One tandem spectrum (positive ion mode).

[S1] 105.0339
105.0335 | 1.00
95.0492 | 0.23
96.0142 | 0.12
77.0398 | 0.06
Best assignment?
Best ion formula, uncertain: C7H5O+. tR 11.9 min.

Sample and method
MS platform: maXis
Run type: blank
Data set: Danone fermentation study
